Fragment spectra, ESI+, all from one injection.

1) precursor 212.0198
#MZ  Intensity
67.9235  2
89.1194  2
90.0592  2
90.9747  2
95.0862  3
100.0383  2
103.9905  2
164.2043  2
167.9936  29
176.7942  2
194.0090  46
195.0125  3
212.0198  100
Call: Likely 2-(1,3-benzothiazol-2-ylsulfanyl)ethanol, OCCSc1nc2ccccc2s1 (C9H9NOS2, [M+H]+). Likely class: Benzothiazoles. A better scan would help confirm this. (p = 0.74). RT = 15.9 min.
Chance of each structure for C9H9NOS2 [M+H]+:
  2-(1,3-benzothiazol-2-ylsulfanyl)ethanol, OCCSc1nc2ccccc2s1 (0.74)
  something else (0.26)
Peak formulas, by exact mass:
  m/z 167.9936 C7H6NS2+ (loss of C2H4O)
  m/z 194.0090 C9H8NS2+ (loss of H2O)
  m/z 212.0198 precursor

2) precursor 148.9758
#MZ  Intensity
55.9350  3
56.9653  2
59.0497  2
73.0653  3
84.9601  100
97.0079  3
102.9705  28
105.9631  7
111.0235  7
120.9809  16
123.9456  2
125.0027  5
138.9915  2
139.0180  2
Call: Losses from the precursor: CO to 120.9809, CH2O2 to 102.9705, CH2O2 + H2O to 84.9601. No confident formula. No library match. RT = 15.9 min

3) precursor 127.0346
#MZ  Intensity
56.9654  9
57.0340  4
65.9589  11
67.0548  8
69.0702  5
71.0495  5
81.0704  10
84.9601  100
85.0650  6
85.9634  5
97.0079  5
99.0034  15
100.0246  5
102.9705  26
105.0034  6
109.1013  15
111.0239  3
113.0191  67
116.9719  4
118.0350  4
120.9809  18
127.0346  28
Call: Losses from the precursor: C2H4 to 99.0034. By mass alone: 67.0548 C5H7+. No confident formula. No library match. RT = 15.9 min

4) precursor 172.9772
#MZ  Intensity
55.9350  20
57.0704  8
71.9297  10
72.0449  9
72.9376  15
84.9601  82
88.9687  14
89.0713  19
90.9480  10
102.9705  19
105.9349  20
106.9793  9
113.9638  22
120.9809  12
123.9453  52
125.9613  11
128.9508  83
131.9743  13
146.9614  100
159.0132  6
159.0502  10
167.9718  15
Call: Reads as inorganic or metal-containing ion. (p = 0.80). RT = 15.9 min

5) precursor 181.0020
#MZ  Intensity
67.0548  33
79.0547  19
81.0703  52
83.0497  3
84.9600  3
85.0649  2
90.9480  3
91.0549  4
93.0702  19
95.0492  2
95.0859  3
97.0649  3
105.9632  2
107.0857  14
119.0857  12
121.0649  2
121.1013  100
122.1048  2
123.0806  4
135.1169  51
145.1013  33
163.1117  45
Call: No confident formula. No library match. RT = 15.7 min

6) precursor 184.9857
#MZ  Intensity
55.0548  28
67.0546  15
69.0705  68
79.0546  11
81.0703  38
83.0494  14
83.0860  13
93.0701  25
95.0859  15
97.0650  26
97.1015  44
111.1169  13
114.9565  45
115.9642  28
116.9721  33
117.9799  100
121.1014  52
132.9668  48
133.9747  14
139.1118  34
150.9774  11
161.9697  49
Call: Reads as inorganic or metal-containing ion. A better scan would help confirm this. (p = 0.78). RT = 15.8 min

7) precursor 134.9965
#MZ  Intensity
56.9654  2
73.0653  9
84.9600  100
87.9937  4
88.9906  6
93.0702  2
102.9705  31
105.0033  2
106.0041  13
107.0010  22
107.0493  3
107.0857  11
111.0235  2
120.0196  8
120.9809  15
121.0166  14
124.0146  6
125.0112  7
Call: Reads as metal adduct ion. (p = 0.83). RT = 15.9 min

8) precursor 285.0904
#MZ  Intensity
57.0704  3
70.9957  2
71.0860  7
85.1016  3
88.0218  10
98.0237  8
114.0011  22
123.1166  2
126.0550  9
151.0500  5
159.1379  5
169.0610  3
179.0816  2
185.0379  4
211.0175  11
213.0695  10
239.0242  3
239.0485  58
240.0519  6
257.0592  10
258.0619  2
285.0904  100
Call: Best ion formula, uncertain: C12H17N2O4S+. (p = 0.79). RT = 15.8 min.
Peak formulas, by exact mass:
  m/z 57.0704 C4H9+
  m/z 70.9957 C3H3S+
  m/z 71.0860 C5H11+
  m/z 85.1016 C6H13+ (loss of C6H4N2O4S)
  m/z 88.0218 C3H6NS+ (loss of C9H11NO4)
  m/z 98.0237 C4H4NO2+ (loss of C8H13NO2S)
  m/z 114.0011 C4H4NOS+ (loss of C8H13NO3)
  m/z 126.0550 C6H8NO2+ (loss of C6H9NO2S)
  m/z 151.0500 C7H7N2O2+ (loss of C5H10O2S)
  m/z 169.0610 C7H9N2O3+ (loss of C5H8OS)
  m/z 185.0379 C7H9N2O2S+ (loss of C5H8O2)
  m/z 211.0175 C8H7N2O3S+ (loss of C4H10O)
  m/z 213.0695 C9H13N2O2S+ (loss of C3H4O2)
  m/z 239.0485 C10H11N2O3S+ (loss of C2H6O)
  m/z 257.0592 C10H13N2O4S+ (loss of C2H4)
  m/z 285.0904 precursor

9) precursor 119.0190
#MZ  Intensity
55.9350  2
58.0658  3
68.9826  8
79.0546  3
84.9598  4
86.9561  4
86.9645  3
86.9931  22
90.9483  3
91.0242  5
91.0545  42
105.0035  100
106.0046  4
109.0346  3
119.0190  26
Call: Probably not a sample metabolite as such: magnesium adduct ion, MgC2H7O4+. (p = 0.97). RT = 15.9 min

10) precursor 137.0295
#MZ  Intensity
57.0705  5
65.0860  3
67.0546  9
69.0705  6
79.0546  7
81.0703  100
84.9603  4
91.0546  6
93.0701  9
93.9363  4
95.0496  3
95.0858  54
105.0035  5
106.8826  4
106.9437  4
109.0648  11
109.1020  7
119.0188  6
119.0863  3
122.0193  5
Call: By mass alone: 91.0546 C7H7+. No confident formula. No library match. RT = 15.7 min

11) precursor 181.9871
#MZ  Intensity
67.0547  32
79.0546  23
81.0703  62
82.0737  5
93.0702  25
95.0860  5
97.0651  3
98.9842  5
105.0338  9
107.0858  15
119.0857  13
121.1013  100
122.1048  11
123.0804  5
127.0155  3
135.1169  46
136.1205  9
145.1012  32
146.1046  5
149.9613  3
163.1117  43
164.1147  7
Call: Reads as inorganic or metal-containing ion. A better scan would help confirm this. (p = 0.78). RT = 15.7 min

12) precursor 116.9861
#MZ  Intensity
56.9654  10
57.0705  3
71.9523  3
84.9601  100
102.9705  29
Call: Reads as inorganic or metal-containing ion. (p = 0.80). RT = 15.7 min

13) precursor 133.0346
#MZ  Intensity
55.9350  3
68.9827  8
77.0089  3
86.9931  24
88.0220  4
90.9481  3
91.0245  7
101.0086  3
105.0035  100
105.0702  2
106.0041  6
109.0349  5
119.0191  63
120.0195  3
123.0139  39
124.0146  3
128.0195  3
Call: Probably not a sample metabolite as such: magnesium adduct ion, MgC3H9O4+. (p = 0.97). RT = 15.7 min

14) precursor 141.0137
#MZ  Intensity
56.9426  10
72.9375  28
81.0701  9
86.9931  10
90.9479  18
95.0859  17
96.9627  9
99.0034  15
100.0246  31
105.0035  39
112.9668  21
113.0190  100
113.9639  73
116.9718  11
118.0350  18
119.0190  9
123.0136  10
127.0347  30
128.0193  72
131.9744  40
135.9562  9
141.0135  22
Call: Reads as inorganic or metal-containing ion. A better scan would help confirm this. (p = 0.78). RT = 16.0 min

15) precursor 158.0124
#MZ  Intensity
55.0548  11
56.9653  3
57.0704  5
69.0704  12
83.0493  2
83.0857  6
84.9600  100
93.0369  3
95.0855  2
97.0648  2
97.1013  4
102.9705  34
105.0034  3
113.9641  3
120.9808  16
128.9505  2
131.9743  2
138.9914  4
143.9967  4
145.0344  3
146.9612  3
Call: Probably not a sample metabolite as such: calcium adduct ion, CaC4H8NO3+. (p = 0.67). RT = 15.6 min

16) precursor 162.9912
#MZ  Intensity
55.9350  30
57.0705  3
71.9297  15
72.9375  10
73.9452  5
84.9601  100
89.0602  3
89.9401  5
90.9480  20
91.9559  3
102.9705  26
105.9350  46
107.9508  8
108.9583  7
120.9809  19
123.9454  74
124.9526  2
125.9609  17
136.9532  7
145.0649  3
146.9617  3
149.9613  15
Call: Reads as inorganic or metal-containing ion. (p = 0.80). RT = 15.9 min

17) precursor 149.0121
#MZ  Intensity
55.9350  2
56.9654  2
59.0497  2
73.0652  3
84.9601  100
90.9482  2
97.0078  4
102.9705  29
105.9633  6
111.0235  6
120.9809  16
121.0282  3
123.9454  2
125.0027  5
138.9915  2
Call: Probably not a sample metabolite as such: calcium adduct ion, CaC3H9O4+. (p = 0.72). RT = 16.0 min

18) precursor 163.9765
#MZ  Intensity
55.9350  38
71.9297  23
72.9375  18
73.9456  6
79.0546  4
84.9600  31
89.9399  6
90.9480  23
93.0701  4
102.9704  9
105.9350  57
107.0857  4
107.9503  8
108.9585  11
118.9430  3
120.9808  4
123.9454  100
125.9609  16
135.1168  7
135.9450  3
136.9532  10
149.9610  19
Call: Reads as inorganic or metal-containing ion. (p = 0.80). RT = 15.7 min

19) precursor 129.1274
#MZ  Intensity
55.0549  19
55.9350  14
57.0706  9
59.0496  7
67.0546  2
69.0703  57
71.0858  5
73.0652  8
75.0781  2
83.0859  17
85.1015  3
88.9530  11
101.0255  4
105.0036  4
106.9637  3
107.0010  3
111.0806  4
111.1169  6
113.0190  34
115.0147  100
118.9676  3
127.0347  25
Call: Ion C8H17O+, likely [M+H]+ of C8H16O; structure open. Some main peaks are unassigned, so the spectrum may be mixed. RT = 15.9 min

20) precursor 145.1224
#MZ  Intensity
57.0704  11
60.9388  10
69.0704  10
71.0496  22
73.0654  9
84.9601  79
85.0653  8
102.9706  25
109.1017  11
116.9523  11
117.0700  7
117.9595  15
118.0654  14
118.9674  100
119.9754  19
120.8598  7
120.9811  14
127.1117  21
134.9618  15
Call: Ion C8H17O2+, likely [M+H]+ of C8H16O2; structure open. Some main peaks are unassigned, so the spectrum may be mixed. RT = 15.9 min

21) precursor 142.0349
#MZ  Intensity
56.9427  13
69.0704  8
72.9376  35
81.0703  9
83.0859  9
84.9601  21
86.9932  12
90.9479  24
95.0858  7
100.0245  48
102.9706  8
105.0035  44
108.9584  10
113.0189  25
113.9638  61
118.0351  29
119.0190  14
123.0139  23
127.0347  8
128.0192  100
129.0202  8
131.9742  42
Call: Losses from the precursor: C2H2O to 100.0245. No confident formula. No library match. RT = 15.6 min

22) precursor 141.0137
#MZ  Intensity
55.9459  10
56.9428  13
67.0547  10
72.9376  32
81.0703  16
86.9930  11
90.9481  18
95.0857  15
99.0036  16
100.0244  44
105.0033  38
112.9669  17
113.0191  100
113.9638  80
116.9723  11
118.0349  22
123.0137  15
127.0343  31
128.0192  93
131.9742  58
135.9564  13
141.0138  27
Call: Reads as inorganic or metal-containing ion. A better scan would help confirm this. (p = 0.78). RT = 15.6 min

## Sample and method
Organism: Pavona decussata
Instrument: ThermoTM Q-ExactiveTM mass spectrometer
Preparation in this study: Coral metabolite extracts analysed by UPLC coupled to quadrupole-Orbitrap mass spectrometry (Q Exactive).
Material: coral
Dataset: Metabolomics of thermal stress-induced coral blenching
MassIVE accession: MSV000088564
